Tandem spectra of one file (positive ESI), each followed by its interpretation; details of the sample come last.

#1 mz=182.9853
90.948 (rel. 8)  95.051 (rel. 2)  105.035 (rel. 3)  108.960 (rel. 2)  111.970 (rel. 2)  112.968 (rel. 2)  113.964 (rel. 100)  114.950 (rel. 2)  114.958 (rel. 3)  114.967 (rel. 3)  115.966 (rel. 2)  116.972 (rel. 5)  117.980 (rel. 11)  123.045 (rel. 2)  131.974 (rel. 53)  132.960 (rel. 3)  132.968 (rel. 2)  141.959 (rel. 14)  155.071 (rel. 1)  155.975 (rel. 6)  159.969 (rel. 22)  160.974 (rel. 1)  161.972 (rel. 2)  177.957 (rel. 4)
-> Reads as inorganic or metal-containing ion. Confidence 0.80. Retention 8 s.

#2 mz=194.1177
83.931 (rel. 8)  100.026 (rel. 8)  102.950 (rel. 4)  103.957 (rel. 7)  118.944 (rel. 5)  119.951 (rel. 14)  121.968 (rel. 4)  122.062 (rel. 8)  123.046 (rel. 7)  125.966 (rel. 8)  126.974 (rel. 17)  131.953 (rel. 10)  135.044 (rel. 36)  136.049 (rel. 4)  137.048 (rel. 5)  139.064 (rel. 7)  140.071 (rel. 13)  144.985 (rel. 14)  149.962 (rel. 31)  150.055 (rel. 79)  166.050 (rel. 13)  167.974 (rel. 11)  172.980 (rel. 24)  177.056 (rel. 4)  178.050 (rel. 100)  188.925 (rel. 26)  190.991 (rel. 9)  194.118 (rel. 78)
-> Composition C11H16NO2+; not identified further. Some main peaks are unassigned, so the spectrum may be mixed. Retention 9 s.

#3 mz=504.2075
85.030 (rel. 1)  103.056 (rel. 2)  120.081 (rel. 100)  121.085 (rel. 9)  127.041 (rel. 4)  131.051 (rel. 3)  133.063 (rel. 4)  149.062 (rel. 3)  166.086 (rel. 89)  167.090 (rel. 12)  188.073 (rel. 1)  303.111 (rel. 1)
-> Tentative composition C22H34NO12+. Class: Carboxylic acids and derivatives. Confidence 0.77. Retention 36 s.
Peaks:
- 120.081 = C8H10N+
- 166.086 = C9H12NO2+

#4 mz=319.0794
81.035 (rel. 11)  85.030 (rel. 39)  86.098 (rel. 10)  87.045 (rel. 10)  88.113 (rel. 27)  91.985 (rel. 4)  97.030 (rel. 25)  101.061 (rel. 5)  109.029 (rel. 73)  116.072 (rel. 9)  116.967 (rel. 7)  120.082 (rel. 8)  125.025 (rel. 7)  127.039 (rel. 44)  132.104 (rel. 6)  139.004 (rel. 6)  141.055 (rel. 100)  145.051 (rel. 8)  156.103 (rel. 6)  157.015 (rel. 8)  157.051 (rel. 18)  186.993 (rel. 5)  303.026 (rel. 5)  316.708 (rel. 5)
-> Small ions: 157.051 C8H5N4+, 127.039 C6H7O3+, 109.029 C6H5O2+. Formula: undetermined. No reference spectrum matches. Retention 35 s.

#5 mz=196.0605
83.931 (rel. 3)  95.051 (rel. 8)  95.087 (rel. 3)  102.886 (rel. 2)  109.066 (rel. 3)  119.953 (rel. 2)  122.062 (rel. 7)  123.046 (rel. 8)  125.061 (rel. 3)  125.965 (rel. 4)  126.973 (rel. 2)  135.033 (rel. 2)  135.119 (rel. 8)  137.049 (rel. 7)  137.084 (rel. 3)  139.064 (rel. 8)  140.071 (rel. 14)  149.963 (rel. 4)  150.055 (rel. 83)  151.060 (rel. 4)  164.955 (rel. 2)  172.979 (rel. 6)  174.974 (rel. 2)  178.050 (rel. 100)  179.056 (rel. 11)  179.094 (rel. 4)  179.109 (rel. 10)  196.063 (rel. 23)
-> C9H10NO4+; most likely C9H9NO4 as [M+H]+. No structure assigned. Confidence 0.90. Retention 4 s.
Peaks:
- 140.071 = C7H10NO2+
- 150.055 = C8H8NO2+
- 178.050 = C9H8NO3+
Possible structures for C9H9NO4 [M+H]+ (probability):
- 37% 2-Hydroxy-7-methoxy-2H-1,4-benzoxazin-3(4H)-one, COc1ccc2c(c1)OC(O)C(=O)N2
- 63% other

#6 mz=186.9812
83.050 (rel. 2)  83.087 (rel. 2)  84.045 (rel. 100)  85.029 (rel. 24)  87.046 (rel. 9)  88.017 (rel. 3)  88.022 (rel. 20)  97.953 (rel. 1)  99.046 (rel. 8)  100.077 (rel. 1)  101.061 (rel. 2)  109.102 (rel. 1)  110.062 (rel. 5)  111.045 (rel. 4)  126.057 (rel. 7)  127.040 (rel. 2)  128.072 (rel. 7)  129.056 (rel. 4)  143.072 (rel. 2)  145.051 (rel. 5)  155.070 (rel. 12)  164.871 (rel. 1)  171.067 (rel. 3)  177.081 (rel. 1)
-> Formula: undetermined. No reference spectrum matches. Retention 10 s.

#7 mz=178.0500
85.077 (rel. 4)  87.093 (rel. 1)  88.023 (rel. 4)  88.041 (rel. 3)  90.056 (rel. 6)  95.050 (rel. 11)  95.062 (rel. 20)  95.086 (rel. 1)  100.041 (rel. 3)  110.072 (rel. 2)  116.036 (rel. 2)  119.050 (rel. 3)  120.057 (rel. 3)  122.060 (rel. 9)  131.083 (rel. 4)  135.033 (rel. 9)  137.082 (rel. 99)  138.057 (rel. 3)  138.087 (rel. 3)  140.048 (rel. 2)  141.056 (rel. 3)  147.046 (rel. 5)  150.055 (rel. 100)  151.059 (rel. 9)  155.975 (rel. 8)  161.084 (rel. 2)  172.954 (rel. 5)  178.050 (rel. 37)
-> Tentative composition C9H8NO3+. Retention 8 s.

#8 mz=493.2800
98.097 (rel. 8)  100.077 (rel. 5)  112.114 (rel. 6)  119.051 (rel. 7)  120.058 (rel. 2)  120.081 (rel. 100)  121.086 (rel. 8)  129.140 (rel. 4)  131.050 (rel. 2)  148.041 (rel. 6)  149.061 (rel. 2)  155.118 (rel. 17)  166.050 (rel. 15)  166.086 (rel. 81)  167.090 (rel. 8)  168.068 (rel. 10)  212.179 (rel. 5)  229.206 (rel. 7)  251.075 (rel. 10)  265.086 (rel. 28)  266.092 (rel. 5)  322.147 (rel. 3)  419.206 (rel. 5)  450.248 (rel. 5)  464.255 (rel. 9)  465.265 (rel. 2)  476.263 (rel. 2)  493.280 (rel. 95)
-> Tentative composition C28H37N4O4+. Confidence 0.56. Retention 36 s.
Peaks:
- 98.097 = C6H12N+
- 120.081 = C8H10N+
- 155.118 = C8H15N2O+
- 166.050 = C8H8NO3+
- 166.086 = C9H12NO2+
- 168.068 = C11H8N2+•
- 265.086 = C17H13O3+
- 266.092 = C15H12N3O2+
- 464.255 = C27H34N3O4+
- 493.280 = C28H37N4O4+ (precursor)
Possible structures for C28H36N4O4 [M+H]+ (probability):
- 20% O=C1C2c3cc(ccc3OC2c2ccc(O)cc2)C2CC(O)=NCCCN1CCCCNCCCN2
- 12% O=C1CC2NCCCNCCCCN(CCCN1)C(=O)C=Cc1ccc(O)c(c1)Oc1ccc2cc1
- 68% other

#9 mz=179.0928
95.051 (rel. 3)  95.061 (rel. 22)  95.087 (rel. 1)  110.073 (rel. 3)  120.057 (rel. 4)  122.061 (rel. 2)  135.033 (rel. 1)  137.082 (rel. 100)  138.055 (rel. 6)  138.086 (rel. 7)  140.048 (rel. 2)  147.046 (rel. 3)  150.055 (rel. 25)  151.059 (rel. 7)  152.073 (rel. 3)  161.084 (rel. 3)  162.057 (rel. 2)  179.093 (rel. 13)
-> Tentative composition C8H11N4O+. Confidence 0.71. Retention 11 s.
Peaks:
- 95.061 = C5H7N2+
- 137.082 = C6H9N4+
- 179.093 = C8H11N4O+ (precursor)

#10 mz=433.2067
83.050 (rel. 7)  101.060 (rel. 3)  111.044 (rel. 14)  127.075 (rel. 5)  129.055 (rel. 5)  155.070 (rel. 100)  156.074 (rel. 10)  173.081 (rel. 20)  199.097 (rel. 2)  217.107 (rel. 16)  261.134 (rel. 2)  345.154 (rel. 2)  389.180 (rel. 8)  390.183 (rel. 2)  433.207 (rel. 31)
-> Tentatively 1,4,7,14,17,20-hexaoxacyclohexacosane-8,13,21,26-tetrone, O=C1CCCCC(=O)OCCOCCOC(=O)CCCCC(=O)OCCOCCO1 (C20H32O10, [M+H]+). Class: Carboxylic acids and derivatives. Confidence 0.67. Retention 29 s.
Peaks:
- 83.050 = C5H7O+
- 111.044 = C6H7O2+
- 127.075 = C7H11O2+
- 129.055 = C6H9O3+
- 155.070 = C8H11O3+
- 173.081 = C8H13O4+
- 217.107 = C10H17O5+
- 389.180 = C18H29O9+
- 433.207 = C20H33O10+ (precursor)
Possible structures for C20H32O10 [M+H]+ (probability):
- 67% 1,4,7,14,17,20-hexaoxacyclohexacosane-8,13,21,26-tetrone, O=C1CCCCC(=O)OCCOCCOC(=O)CCCCC(=O)OCCOCCO1
- 33% other

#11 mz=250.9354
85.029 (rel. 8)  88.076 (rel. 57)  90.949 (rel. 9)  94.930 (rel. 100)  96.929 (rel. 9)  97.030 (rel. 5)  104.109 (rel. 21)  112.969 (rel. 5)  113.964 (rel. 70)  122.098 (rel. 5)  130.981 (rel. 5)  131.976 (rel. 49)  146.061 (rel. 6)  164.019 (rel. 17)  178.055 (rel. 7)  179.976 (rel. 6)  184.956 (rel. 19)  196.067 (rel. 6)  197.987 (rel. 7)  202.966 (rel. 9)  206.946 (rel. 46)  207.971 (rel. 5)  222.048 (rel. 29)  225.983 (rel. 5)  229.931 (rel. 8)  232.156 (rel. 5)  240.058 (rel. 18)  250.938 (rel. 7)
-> Reads as inorganic or metal-containing ion. Confidence 0.80. Retention 34 s.

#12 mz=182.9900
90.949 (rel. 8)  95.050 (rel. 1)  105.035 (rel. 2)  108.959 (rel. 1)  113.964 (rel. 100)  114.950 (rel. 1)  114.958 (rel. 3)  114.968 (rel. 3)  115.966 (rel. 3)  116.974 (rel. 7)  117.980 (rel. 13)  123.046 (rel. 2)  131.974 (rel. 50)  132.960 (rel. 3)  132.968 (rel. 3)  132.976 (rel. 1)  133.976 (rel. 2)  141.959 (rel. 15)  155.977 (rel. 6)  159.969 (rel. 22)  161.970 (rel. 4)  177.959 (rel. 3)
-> Reads as inorganic or metal-containing ion. Confidence 0.80. Retention 3 s.

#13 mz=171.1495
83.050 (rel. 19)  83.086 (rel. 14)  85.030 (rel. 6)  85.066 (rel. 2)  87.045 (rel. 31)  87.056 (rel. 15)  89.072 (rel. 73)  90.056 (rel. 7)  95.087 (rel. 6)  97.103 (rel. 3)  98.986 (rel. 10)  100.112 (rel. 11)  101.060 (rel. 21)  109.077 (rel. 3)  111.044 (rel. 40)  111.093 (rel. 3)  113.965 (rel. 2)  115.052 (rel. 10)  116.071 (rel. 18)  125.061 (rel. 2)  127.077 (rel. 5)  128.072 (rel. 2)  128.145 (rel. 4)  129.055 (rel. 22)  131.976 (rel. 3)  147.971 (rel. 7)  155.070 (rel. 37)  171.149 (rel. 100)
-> Tentative composition C9H19N2O+. Retention 8 s.

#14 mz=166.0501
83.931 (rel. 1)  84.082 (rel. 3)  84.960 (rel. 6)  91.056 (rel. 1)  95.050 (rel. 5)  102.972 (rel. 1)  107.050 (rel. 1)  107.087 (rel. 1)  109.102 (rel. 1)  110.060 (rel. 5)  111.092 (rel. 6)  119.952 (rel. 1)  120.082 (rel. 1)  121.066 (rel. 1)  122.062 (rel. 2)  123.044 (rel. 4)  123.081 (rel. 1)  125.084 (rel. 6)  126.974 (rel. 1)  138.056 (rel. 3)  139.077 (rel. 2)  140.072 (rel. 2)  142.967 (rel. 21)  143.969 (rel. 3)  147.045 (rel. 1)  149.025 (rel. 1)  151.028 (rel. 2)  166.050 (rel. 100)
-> Tentative composition C8H8NO3+. This scan alone may not settle the call. Retention 9 s.

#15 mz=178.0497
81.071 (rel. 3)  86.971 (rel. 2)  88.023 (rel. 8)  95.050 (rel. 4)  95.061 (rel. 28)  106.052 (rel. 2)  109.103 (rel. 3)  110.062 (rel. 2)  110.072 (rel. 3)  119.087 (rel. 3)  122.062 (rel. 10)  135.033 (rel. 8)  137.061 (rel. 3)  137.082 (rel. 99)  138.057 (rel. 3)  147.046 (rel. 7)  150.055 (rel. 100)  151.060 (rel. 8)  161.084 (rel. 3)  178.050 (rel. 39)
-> Composition C9H8NO3+; not identified further. This scan alone may not settle the call. Retention 29 s.

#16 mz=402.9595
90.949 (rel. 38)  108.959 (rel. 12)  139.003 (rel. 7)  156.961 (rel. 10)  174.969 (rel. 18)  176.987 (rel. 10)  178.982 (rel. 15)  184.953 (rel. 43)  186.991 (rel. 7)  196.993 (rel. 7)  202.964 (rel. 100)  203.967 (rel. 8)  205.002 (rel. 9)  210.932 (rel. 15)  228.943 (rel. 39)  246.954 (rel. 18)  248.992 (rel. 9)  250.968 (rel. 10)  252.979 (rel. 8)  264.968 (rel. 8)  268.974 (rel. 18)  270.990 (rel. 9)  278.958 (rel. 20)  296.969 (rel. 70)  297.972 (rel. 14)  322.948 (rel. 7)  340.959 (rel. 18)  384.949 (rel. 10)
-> Reads as inorganic or metal-containing ion. Confidence 0.80. Retention 33 s.

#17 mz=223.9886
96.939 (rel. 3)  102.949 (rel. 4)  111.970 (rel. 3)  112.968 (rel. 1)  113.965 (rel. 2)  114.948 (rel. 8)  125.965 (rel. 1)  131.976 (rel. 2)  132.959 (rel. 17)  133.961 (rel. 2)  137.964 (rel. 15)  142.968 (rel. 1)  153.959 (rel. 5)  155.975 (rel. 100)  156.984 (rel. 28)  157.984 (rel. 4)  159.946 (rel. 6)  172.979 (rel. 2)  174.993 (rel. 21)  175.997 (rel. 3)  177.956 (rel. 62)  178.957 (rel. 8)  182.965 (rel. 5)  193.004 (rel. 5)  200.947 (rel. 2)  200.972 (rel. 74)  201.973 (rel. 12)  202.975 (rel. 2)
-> Reads as inorganic or metal-containing ion. Confidence 0.80. Retention 10 s.

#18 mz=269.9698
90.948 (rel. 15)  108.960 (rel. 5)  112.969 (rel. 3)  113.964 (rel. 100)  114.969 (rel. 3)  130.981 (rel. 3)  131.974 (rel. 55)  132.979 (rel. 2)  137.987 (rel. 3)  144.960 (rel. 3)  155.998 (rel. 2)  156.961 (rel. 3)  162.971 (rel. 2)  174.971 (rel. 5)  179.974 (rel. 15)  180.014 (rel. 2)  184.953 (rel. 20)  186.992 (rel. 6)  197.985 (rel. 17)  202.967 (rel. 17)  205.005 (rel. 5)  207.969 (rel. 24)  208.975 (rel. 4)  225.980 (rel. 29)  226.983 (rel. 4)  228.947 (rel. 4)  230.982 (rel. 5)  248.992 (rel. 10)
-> Reads as inorganic or metal-containing ion. Confidence 0.80. Retention 34 s.

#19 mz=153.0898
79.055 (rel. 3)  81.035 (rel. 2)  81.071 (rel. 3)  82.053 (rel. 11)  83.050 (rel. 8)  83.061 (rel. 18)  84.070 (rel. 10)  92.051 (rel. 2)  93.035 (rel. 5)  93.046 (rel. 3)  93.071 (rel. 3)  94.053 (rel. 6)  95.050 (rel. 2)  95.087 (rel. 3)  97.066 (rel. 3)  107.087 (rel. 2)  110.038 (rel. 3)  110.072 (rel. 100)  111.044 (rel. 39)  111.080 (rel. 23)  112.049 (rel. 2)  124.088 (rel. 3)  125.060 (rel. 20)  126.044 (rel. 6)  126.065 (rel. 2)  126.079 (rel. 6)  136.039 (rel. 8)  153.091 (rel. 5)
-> C9H13O2+; most likely C9H12O2 as [M+H]+. No structure assigned. Retention 14 s.

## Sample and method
Organism or sample type: Zea mays
Instrument: Q-Exactive
Study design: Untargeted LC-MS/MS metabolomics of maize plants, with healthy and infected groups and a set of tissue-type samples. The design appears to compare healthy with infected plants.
Health: healthy
Method: Q-Exactive LC-MS/MS
Dataset: 3D-Maize I
Keywords: Maize, Metabolomics, LC-MS/MS
